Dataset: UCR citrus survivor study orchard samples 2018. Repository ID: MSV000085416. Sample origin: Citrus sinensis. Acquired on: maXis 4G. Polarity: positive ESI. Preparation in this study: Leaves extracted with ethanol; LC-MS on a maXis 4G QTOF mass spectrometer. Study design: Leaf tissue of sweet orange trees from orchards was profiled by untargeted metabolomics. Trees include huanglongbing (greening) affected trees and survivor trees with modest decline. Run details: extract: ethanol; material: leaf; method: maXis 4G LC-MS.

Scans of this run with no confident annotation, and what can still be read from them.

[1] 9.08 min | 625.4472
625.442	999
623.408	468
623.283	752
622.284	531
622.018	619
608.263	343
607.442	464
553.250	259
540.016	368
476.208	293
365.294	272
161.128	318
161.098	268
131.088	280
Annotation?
Best ion formula, uncertain: C39H61O6+. This scan alone may not settle the call. Some main peaks are unassigned, so the spectrum may be mixed.

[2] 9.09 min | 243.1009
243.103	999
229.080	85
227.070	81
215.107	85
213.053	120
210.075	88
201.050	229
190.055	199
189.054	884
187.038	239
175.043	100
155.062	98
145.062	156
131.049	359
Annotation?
Tentative formulas, best first: C15H15O3+ (44% of fragment height). Under C15H15O3+: fragments: 227.070 C14H11O3+, 215.107 C14H15O2+, 213.053 C13H9O3+, 189.054 C11H9O3+, 187.038 C11H7O3+, 131.049 C9H7O+. Neutral losses: C4H8 to 187.038.

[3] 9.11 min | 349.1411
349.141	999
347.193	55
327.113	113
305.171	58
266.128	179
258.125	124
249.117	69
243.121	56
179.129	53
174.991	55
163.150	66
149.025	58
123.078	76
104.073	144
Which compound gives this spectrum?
Best ion formula, uncertain: C20H22NaO4+. This scan alone may not settle the call.

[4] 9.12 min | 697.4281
697.429	999	C39H62NaO9+ precursor
695.462	11
695.416	40
694.413	14
585.335	18	C32H50NaO8+ (C7H12O lost)
389.230	65
388.215	18
387.214	70
347.187	12
334.205	23
333.204	76
332.190	24
331.188	78
198.046	10
Which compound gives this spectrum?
Best ion formula, uncertain: C39H62NaO9+. This scan alone may not settle the call. (p = 0.76)

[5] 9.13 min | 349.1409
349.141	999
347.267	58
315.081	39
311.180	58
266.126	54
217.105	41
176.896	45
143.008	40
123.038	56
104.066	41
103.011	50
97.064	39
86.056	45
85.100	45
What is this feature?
Best ion formula, uncertain: C20H22NaO4+. This scan alone may not settle the call.

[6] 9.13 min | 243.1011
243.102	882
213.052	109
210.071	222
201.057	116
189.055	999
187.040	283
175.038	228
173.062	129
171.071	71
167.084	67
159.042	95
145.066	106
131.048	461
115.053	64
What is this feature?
Ion C15H15O3+, likely [M+H]+ of C15H14O3; structure open.

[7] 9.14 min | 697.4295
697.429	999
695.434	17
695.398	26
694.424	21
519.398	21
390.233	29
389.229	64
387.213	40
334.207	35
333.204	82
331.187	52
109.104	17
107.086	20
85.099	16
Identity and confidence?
Best ion formula, uncertain: C39H62NaO9+. This scan alone may not settle the call.

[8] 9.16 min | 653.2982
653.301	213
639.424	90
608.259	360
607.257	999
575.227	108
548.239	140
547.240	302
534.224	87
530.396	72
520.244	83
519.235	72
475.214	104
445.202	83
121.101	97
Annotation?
Best ion formula, uncertain: C37H41N4O7+. This scan alone may not settle the call.
